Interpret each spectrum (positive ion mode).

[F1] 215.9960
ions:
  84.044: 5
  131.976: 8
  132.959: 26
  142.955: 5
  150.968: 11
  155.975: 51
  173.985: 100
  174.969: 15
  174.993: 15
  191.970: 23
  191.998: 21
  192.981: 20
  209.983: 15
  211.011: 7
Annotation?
Reads as inorganic or metal-containing ion. (p = 0.80). tR 52 s.

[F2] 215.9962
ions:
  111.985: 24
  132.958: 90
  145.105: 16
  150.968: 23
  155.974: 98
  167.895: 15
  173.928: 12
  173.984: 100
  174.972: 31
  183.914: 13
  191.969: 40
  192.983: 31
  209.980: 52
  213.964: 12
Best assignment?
Reads as inorganic or metal-containing ion. (p = 0.80). tR 57 s.

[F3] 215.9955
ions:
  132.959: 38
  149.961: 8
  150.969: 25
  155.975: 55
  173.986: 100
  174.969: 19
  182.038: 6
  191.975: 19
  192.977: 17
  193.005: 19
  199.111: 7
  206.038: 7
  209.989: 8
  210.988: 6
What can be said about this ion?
Reads as inorganic or metal-containing ion. (p = 0.80). tR 58 s.

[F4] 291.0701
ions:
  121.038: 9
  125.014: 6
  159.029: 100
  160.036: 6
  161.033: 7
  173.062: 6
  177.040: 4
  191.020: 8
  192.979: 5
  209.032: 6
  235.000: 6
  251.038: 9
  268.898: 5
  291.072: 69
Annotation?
Likely Inosine, O=c1nc[nH]c2c1ncn2C1OC(CO)C(O)C1O (C10H12N4O5, [M+Na]+). Likely class: Purine nucleosides. This ion alone may not settle the call. (p = 0.85). tR 59 s.
Fragment ions: 121.038 C4H6N2NaO+ (loss of C6H6N2O4); 177.040 C7H5N4O2+ (loss of C3H7NaO3); 251.038 C7H8N4NaO5+ (loss of C3H4); 291.072 C10H12N4NaO5+ precursor

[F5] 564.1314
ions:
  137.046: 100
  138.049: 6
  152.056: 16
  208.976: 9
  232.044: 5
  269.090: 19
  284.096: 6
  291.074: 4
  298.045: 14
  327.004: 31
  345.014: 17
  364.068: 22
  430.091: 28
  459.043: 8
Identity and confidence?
Candidate ion formulas, none certain: C29H26NO9S+ (score 0.17, explains 100%). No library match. tR 67 s.

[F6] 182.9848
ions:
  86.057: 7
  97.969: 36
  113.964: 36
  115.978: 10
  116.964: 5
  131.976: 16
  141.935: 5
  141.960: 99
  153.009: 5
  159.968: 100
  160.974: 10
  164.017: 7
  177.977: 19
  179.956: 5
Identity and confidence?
Reads as inorganic or metal-containing ion. (p = 0.80). tR 71 s.

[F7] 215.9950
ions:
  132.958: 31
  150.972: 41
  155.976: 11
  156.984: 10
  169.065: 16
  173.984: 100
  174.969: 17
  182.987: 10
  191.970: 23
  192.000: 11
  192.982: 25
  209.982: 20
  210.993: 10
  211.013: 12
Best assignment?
Reads as inorganic or metal-containing ion. (p = 0.80). tR 71 s.

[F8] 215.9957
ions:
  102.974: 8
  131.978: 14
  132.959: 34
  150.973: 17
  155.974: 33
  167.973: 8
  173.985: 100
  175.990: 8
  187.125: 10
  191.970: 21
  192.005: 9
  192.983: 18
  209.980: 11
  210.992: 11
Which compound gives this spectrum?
Reads as inorganic or metal-containing ion. (p = 0.80). tR 73 s.

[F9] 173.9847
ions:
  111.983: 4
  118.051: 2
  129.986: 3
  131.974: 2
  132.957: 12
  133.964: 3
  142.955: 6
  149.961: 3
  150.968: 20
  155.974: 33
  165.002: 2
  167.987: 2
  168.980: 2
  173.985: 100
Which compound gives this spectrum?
Reads as inorganic or metal-containing ion. (p = 0.80). tR 76 s.

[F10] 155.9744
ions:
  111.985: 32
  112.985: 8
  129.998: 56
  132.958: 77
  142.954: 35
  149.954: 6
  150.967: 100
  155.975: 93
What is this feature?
Reads as inorganic or metal-containing ion. (p = 0.80). tR 76 s.

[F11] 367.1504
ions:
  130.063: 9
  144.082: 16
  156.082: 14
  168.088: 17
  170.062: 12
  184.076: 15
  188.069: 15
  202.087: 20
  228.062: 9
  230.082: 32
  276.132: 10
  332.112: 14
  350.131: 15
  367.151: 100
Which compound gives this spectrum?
Mass differences fit H2O + NH3 to 332.112. Fragments with one fitting formula: 144.082 C10H10N+. No confident formula. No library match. tR 76 s.

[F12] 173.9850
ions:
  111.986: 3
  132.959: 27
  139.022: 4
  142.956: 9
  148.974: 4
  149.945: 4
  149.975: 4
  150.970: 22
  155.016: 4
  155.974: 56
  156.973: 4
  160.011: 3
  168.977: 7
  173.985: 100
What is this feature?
Reads as inorganic or metal-containing ion. (p = 0.80). tR 77 s.

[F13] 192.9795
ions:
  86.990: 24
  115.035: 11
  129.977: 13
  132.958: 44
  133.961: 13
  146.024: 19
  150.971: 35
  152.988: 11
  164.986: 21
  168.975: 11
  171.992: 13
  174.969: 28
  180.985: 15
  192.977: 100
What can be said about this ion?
Mass differences fit H2O to 174.969, C2H4O2 to 132.958. No confident formula. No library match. tR 83 s.

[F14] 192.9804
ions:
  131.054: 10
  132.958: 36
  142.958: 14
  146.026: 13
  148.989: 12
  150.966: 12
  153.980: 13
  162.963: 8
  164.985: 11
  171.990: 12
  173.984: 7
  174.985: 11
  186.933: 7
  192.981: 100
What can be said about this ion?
Best ion formula, uncertain: C5H5O6S+. This scan alone may not settle the call. tR 85 s.

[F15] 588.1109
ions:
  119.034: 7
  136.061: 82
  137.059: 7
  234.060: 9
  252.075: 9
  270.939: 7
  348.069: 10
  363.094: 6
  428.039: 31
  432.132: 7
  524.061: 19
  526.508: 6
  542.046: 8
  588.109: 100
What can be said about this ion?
Best ion formula, uncertain: C17H28N5O14P2+. Likely class: Purine nucleotides. (p = 0.59). tR 93 s.
Fragment ions: 119.034 C4H7O4+; 524.061 C15H20N5O12P2+ (loss of C2H8O2); 588.109 C17H28N5O14P2+ precursor
Structure candidates for C17H27N5O14P2 [M+H]+, most likely first: Nc1ncnc2c1ncn2C1OC(COP(=O)(O)OP(=O)(O)OC2CC(CO)C(O)C(O)C2O)C(O)C1O (21%); CCOC1OC(COP(=O)(O)OP(=O)(O)OCC2OC(n3cnc4c(N)ncnc43)C(O)C2O)C(O)C1O (18%); Nc1ncnc2c1ncn2C1OC(COP(=O)(O)CP(=O)(O)OC2OC(CO)C(O)C(O)C2O)C(O)C1O (16%); other (45%)

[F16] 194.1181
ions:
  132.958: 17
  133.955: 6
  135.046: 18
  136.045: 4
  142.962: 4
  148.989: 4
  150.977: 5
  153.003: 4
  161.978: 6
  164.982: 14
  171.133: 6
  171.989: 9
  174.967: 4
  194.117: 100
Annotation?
Best ion formula, uncertain: C11H16NO2+. This scan alone may not settle the call. tR 94 s.

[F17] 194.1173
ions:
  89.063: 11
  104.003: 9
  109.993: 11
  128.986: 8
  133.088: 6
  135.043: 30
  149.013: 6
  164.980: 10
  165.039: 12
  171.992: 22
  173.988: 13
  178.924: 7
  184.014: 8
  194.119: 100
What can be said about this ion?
Mass differences fit C3H9N to 135.043. No confident formula. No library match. tR 95 s.

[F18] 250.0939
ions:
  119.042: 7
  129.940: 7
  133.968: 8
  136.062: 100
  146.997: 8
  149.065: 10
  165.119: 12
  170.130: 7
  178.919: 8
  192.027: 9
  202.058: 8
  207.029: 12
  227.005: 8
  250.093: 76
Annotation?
Best ion formula, uncertain: C10H12N5O3+. This scan alone may not settle the call. (p = 0.90). tR 101 s.
Fragment ions: 136.062 C5H6N5+ (loss of C5H6O3); 250.093 C10H12N5O3+ precursor
Structure candidates, most likely first: Adenosine, Nc1ncnc2c1ncn2C1OC(CO)C(O)C1O as [M+H-H2O]+ (30%); Nc1ncnc2c1ncn2C1OC(CO)=CC1O as [M+H]+ (6%); 5-(6-aminopurin-9-yl)-3-hydroxyoxolane-2-carbaldehyde, Nc1ncnc2c1ncn2C1CC(O)C(C=O)O1 as [M+H]+ (4%); other (60%)

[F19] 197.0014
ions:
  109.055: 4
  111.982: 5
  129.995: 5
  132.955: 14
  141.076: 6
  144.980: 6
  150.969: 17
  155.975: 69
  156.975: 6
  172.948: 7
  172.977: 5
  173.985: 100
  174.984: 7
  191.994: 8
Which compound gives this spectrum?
Reads as inorganic or metal-containing ion. (p = 0.80). tR 111 s.

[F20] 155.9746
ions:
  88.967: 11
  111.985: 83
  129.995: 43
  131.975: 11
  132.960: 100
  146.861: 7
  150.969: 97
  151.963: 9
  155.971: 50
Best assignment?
Reads as inorganic or metal-containing ion. (p = 0.80). tR 111 s.

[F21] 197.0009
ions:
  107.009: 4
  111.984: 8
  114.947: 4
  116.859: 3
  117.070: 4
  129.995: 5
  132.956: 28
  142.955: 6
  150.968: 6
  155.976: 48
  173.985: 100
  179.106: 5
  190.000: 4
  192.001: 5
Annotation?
Reads as inorganic or metal-containing ion. (p = 0.80). tR 112 s.

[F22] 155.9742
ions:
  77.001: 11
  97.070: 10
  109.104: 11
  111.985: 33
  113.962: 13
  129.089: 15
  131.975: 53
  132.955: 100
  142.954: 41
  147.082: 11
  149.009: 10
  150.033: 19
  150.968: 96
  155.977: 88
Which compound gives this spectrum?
Reads as inorganic or metal-containing ion. (p = 0.80). tR 112 s.

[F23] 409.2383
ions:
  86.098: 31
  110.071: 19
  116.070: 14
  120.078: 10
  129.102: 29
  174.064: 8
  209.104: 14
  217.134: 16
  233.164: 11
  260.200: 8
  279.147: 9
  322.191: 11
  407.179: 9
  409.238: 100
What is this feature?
Fragments with one fitting formula: 116.070 C5H10NO2+. No confident formula. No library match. tR 125 s.

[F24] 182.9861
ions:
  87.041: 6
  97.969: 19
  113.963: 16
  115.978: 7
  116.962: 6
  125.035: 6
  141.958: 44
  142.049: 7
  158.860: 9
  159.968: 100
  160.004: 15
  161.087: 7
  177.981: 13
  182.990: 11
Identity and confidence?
Reads as inorganic or metal-containing ion. (p = 0.80). tR 127 s.

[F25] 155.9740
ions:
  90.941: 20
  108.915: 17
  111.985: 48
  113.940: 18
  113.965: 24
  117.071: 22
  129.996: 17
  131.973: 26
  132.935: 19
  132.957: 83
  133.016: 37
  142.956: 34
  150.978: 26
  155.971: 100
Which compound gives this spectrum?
Reads as inorganic or metal-containing ion. This scan alone may not settle the call. (p = 0.78). tR 127 s.

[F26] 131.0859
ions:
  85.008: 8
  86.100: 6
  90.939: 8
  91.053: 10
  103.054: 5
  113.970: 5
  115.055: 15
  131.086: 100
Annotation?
Best ion formula, uncertain: C10H11+. tR 133 s.

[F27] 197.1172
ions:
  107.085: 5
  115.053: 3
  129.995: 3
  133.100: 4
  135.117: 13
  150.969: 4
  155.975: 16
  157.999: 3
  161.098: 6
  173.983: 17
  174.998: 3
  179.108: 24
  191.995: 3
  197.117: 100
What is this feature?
Best ion formula, uncertain: C11H17O3+. This scan alone may not settle the call. tR 138 s.

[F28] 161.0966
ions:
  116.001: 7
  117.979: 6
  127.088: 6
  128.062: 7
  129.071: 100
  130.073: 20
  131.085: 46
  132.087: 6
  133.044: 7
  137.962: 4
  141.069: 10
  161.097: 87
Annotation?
Best ion formula, uncertain: C11H13O+. The call may need more than this one scan. (p = 0.68). tR 157 s.
Fragment ions: 129.071 C10H9+ (loss of CH4O); 131.085 C10H11+ (loss of CH2O); 161.097 C11H13O+ precursor
Structure candidates for C11H14O2 [M+H-H2O]+, most likely first: 4-methoxy-1,2,3,4-tetrahydronaphthalen-1-ol, COC1CCC(O)c2ccccc21 (6%); 1-(methoxymethyl)-2,3-dihydroinden-1-ol, COCC1(O)CCc2ccccc21 (4%); other (90%)

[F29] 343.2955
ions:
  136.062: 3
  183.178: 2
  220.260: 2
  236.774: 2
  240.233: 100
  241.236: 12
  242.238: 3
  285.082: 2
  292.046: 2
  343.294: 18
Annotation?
Ion formula C19H39N2O3+; adduct and structure open. Likely class: Carboxylic acids and derivatives. This scan alone may not settle the call. (p = 0.98). tR 182 s.
Fragment ions: 240.233 C15H30NO+ (loss of C4H9NO2); 343.294 C19H39N2O3+ precursor

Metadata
Species: Mus musculus
Instrument: Bruker impact HD (Q-TOF)
Time: embryonic day 15.5
Data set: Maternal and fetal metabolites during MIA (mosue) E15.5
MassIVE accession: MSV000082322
